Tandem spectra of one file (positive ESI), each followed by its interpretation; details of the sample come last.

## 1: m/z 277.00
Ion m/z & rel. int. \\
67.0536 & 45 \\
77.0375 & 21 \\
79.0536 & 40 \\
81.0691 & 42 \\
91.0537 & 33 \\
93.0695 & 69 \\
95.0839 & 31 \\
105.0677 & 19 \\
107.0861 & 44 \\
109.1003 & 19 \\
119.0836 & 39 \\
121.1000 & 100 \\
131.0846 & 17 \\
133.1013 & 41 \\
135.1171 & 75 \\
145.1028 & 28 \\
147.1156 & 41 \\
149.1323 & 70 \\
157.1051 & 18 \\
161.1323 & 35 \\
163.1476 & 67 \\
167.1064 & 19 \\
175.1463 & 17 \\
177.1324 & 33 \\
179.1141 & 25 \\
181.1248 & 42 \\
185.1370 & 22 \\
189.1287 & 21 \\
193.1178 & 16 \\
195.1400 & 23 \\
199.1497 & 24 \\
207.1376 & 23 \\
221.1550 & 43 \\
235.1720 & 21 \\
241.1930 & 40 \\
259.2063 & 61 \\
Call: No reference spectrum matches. No formula scored well. tR 15.5 min.

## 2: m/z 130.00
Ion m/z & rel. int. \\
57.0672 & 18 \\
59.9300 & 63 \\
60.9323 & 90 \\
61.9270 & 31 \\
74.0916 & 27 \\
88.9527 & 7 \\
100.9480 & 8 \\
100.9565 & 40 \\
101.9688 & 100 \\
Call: Likely inorganic or metal-containing ion. This scan alone may not settle the call. tR 15.5 min.

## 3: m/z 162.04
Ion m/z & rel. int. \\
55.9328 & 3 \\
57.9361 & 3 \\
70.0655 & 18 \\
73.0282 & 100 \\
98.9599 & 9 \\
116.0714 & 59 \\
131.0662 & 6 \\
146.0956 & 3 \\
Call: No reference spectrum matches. No formula scored well. tR 15.5 min.

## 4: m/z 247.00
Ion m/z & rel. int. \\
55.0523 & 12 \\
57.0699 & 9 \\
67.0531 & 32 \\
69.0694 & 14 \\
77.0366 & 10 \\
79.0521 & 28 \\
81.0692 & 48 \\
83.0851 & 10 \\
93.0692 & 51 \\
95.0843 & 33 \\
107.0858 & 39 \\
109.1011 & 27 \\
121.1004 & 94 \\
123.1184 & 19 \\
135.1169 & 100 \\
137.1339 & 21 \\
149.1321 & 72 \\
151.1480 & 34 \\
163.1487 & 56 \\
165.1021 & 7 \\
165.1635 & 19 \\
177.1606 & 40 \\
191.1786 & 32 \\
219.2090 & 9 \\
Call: Likely inorganic or metal-containing ion. This scan alone may not settle the call. tR 15.5 min.

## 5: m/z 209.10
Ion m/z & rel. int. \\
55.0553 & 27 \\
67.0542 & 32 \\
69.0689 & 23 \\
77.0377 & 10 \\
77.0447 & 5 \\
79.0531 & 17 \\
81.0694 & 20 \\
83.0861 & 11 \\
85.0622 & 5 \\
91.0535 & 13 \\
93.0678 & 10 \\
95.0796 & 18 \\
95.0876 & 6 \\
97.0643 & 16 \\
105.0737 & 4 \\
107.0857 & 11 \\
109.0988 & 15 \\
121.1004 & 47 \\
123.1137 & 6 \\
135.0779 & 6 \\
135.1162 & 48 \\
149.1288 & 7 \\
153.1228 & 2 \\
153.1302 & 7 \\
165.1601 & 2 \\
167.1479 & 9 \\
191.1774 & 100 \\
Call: Likely inorganic or metal-containing ion. This scan alone may not settle the call. tR 15.5 min.

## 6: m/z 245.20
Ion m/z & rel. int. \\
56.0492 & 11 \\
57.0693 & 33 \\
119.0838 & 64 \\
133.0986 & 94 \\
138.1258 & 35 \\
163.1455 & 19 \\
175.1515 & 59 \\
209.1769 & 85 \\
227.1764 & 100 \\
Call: Likely inorganic or metal-containing ion. This scan alone may not settle the call. tR 15.5 min.

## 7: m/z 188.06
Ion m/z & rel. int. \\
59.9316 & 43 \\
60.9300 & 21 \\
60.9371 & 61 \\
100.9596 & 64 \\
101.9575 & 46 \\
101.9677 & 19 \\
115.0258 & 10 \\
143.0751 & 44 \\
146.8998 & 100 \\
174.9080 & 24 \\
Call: Likely inorganic or metal-containing ion. tR 15.5 min.

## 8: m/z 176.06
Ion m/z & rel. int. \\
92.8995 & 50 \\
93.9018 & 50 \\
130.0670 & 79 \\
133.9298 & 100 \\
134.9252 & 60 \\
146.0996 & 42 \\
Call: Likely inorganic or metal-containing ion. This scan alone may not settle the call. tR 15.5 min.

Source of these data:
Species: Mus musculus
MS platform: ABI Sciex 5600 TripleTOF
This injection: treatment: untreated control; material: serum; genotype: wild type; chromatography: Reversed phase; ACQUITY UPLC BEH C18 (100 x 2.1mm,1.7um)
Title: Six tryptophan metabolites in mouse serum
